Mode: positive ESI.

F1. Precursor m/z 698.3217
strong (>30%): 450.169 451.173
medium (5-30%): 180.102 [C10H14NO2+] 225.138 257.164 [C16H21N2O+] 271.143 283.143 284.150 285.158 301.153 302.157 303.169 325.154 408.158 452.169 [C25H26NO7+] 573.237 [C28H37N4O7S+] 574.243 698.321 [C35H48N5O8S+ precursor]
weak (<5%): 132.081 [C9H10N+] 326.158 390.148 [C19H24N3O4S+] 575.248
Call: C35H48N5O8S+; most likely C35H47N5O8S as [M+H]+. No structure assigned. Class: Tetrapyrroles and derivatives. (p = 0.85). Observed at 3.2 min.

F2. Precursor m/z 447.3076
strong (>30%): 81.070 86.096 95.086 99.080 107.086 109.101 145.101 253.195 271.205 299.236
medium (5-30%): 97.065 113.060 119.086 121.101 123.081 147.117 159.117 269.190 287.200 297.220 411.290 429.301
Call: Small ions: 159.117 C12H15+, 145.101 C11H13+, 119.086 C9H11+, 109.101 C8H13+, 107.086 C8H11+, 95.086 C7H11+, 86.096 C5H12N+, 81.070 C6H9+. Formula: undetermined. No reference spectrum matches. Observed at 3.2 min.

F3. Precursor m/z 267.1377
strong (>30%): 107.049 [C7H7O+] 133.065 [C9H9O+]
medium (5-30%): 105.034 [C7H5O+] 108.052 121.065 [C8H9O+] 147.080 [C10H11O+] 159.080 [C11H11O+] 173.096 [C12H13O+ loss of C6H6O] 267.137 [C18H19O2+ precursor]
weak (<5%): 134.068 135.081 [C9H11O+] 145.065 148.084 160.084
Call: C18H19O2+; most likely C18H18O2 as [M+H]+. No structure assigned. (p = 0.79). Observed at 3.2 min.
Structure candidates for C18H18O2 [M+H]+, most likely first: 4b,5,6,10b,11,12-hexahydrochrysene-2,8-diol, Oc1ccc2c(c1)CCC1c3ccc(O)cc3CCC21: 0.08; Oc1ccc2c(c1)CCC1(C2)Cc2ccc(O)cc2C1: 0.05; Oc1ccc2c(c1)CC1(CC2)Cc2ccc(O)cc2C1: 0.04; other: 0.83

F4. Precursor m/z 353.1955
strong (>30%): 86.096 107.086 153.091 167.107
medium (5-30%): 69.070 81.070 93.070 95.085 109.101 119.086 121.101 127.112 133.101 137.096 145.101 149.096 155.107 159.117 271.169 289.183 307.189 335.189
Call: Mass differences fit CH2O2 to 307.189. Small ions: 159.117 C12H15+, 145.101 C11H13+, 119.086 C9H11+, 109.101 C8H13+, 107.086 C8H11+, 95.085 C7H11+, 93.070 C7H9+, 86.096 C5H12N+, 81.070 C6H9+, 69.070 C5H9+. Formula: undetermined. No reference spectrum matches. Observed at 3.2 min.

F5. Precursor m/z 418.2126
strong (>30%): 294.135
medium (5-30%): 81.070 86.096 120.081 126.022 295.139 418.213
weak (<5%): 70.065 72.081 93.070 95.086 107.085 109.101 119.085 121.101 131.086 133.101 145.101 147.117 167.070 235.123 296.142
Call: Small ions: 120.081 C8H10N+, 86.096 C5H12N+, 81.070 C6H9+. Formula: undetermined. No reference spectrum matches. Observed at 3.2 min.

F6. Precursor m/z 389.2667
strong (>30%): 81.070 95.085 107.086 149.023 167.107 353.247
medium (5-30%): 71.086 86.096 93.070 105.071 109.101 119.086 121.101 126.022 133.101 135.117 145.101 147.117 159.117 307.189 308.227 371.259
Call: Mass differences fit 2 H2O to 353.247. Small ions: 159.117 C12H15+, 145.101 C11H13+, 135.117 C10H15+, 119.086 C9H11+, 109.101 C8H13+, 107.086 C8H11+, 105.071 C8H9+, 95.085 C7H11+, 93.070 C7H9+, 86.096 C5H12N+, 81.070 C6H9+, 71.086 C5H11+. Formula: undetermined. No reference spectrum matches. Observed at 3.3 min.

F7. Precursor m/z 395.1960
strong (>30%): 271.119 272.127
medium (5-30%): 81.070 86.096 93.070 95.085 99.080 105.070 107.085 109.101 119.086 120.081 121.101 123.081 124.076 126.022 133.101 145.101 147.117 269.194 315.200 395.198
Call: Tentative formulas, best first: C23H27N2O4+, score 0.61. The first would be C23H26N2O4 as [M+H]+. Assuming C23H27N2O4+: fragment formulas: 272.127 C16H18NO3+, 145.101 C11H13+, 124.076 C7H10NO+, 123.081 C8H11O+, 120.081 C8H10N+, 119.086 C9H11+, 109.101 C8H13+, 107.085 C8H11+, 105.070 C8H9+, 99.080 C6H11O+, 95.085 C7H11+, 93.070 C7H9+, 86.096 C5H12N+, 81.070 C6H9+. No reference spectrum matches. Observed at 3.3 min.

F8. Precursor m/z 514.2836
strong (>30%): 126.022 [C2H8NO3S+] 335.236 [C24H31O+] 353.247 [C24H33O2+]
medium (5-30%): 107.085 [C8H11+] 145.101 [C11H13+] 147.117 159.117 [C12H15+] 199.148 [C15H19+] 208.064 [C7H14NO4S+] 209.132 [C16H17+] 213.164 [C16H21+] 227.143 [C16H19O+] 307.241 [C23H31+] 317.226 [C24H29+] 325.252 [C23H33O+] 336.240 354.250 371.258 [C24H35O3+] 460.251 [C26H38NO4S+ loss of 3 H2O] 462.267 478.262 [C26H40NO5S+ loss of 2 H2O] 496.273 [C26H42NO6S+ loss of H2O]
Call: Tentatively 7-oxo-taurodeoxycholate, CC(CCC(=O)NCCS(=O)(=O)O)C1CCC2C3C(=O)CC4CC(O)CCC4(C)C3CC(O)C12C (C26H43NO7S, [M+H]+). Class: Steroids and steroid derivatives. (p = 0.51). Observed at 3.3 min.
Structure candidates for C26H43NO7S [M+H]+, most likely first: 7-oxo-taurodeoxycholate, CC(CCC(=O)NCCS(=O)(=O)O)C1CCC2C3C(=O)CC4CC(O)CCC4(C)C3CC(O)C12C: 0.51; other: 0.49

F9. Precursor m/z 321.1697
strong (>30%): 229.158 [C16H21O+ loss of C2H4O4] 257.153 [C17H21O2+ loss of CH2O2 + H2O]
medium (5-30%): 81.071 [C6H9+] 95.087 [C7H11+] 107.087 123.046 126.024 133.103 150.094 157.103 159.119 168.102 171.119 173.133 [C13H17+] 211.152 213.164 [C16H21+] 217.126 230.162 258.157 303.165 303.200 303.237
Call: Composition C18H25O5+; not identified further. This scan alone may not settle the call. (p = 0.95). Observed at 3.3 min.

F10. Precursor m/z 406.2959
strong (>30%): 388.285 [C24H38NO3+ loss of H2O] 406.295 [C24H40NO4+ precursor]
medium (5-30%): 81.070 [C6H9+] 93.070 [C7H9+] 95.085 [C7H11+] 105.070 [C8H9+] 107.085 [C8H11+] 109.101 [C8H13+] 119.086 [C9H11+] 121.101 131.086 [C10H11+] 133.101 135.117 [C10H15+] 145.101 [C11H13+] 147.117 157.101 [C12H13+] 159.117 [C12H15+] 175.112 [C12H15O+] 335.236 [C24H31O+ loss of H9NO3] 353.247 [C24H33O2+ loss of 2 H2O + NH3] 371.266 389.282
Call: Composition C24H40NO4+; not identified further. This scan alone may not settle the call. (p = 0.96). Observed at 3.3 min.

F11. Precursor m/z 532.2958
strong (>30%): 126.022 [C2H8NO3S+] 253.195 [C19H25+] 255.210 [C19H27+] 335.236 [C24H31O+] 478.262 [C26H40NO5S+ loss of 3 H2O]
medium (5-30%): 145.101 [C11H13+] 147.117 159.117 [C12H15+] 196.028 [C5H10NO5S+] 199.149 [C15H19+] 208.064 [C7H14NO4S+] 213.164 [C16H21+] 227.143 [C16H19O+] 271.205 [C19H27O+] 336.239 337.251 [C24H33O+] 353.247 [C24H33O2+] 460.251 [C26H38NO4S+ loss of H8O4] 462.267 479.265 480.275 496.274 [C26H42NO6S+ loss of 2 H2O]
Call: C26H46NO8S+; most likely C26H45NO8S as [M+H]+. No structure assigned. This scan alone may not settle the call. (p = 0.83). Observed at 3.3 min.
Structure candidates for C26H45NO8S [M+H]+, most likely first: CC(CCC(=O)NCCS(=O)(=O)O)C1CCC2(O)C3C(O)CC4CC(O)CC(O)C4(C)C3CCC12C: 0.04; CC(CCC(=O)NCCS(=O)(=O)O)C1CCC2C3C(O)C(O)C4CC(O)CCC4(C)C3CC(O)C12C (in silico): 0.03; CC(CCC(=O)NCCS(=O)(=O)O)C1C(O)CC2C3C(O)C(O)C4CC(O)CCC4(C)C3CCC21C (in silico): 0.03; other: 0.90

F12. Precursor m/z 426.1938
strong (>30%): 165.091 [C10H13O2+]
medium (5-30%): 97.101 [C7H13+] 125.096 [C8H13O+] 126.022 [C2H8NO3S+] 149.096 [C10H13O+] 166.094 177.091 [C11H13O2+] 189.091 [C12H13O2+] 203.107 [C13H15O2+] 205.122 [C13H17O2+] 208.064 [C7H14NO4S+] 283.168 [C19H23O2+] 301.179 [C19H25O3+] 302.182 426.194 [C21H32NO6S+ precursor]
weak (<5%): 93.070 109.101 [C8H13+] 191.107 255.174 273.148 273.184 [C18H25O2+] 284.172
Call: C21H32NO6S+; most likely C21H31NO6S as [M+H]+. No structure assigned. (p = 0.83). Observed at 3.3 min.

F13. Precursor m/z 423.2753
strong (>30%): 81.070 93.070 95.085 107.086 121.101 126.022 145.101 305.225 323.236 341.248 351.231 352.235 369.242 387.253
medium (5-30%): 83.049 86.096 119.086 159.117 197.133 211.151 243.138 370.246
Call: Mass differences fit 2 H2O to 387.253, 3 H2O to 369.242. Small ions: 159.117 C12H15+, 145.101 C11H13+, 119.086 C9H11+, 107.086 C8H11+, 95.085 C7H11+, 93.070 C7H9+, 86.096 C5H12N+, 81.070 C6H9+. Formula: undetermined. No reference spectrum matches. Observed at 3.3 min.

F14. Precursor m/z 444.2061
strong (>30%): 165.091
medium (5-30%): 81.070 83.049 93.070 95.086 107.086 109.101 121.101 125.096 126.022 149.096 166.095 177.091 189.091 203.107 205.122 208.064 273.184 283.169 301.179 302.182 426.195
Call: Mass differences fit H2O to 426.195. Small ions: 109.101 C8H13+, 107.086 C8H11+, 95.086 C7H11+, 93.070 C7H9+, 81.070 C6H9+. Formula: undetermined. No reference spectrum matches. Observed at 3.3 min.

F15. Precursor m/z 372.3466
strong (>30%): 372.347 [C22H46NO3+ precursor]
medium (5-30%): 60.045 [C2H6NO+] 86.096 [C5H12N+] 232.097 267.174 355.263
weak (<5%): 61.040 81.070 [C6H9+] 95.085 [C7H11+] 107.086 [C8H11+] 109.101 [C8H13+] 119.086 [C9H11+] 121.101 124.076 [C7H10NO+] 133.101 145.101 [C11H13+] 159.117 [C12H15+] 216.196 [C12H26NO2+] 268.210 291.195 312.195 355.165
Call: Best ion formula, uncertain: C22H46NO3+. This scan alone may not settle the call. (p = 0.84). Observed at 3.3 min.

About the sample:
Source: Mus musculus
Mass spectrometer: Q-Exactive
Preparation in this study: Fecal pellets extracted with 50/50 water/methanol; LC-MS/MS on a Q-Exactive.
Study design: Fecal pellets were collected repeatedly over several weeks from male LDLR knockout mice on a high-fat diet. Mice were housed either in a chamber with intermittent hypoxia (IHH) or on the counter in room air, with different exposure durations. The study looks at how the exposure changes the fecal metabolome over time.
Run details: medium: high-fat diet; time: collection 5; cage: 9; setting: In chamber; material: feces; latitude and longitude as deposited: 32.84 N, 117.26 W; dose: 4 weeks; genotype: LDLR knockout; extract: 50/50 water/methanol; treatment: intermittent hypoxia (IHH)
Dataset: Mouse Fecal Metabolites
Tags: Mouse, Fecal, Feces
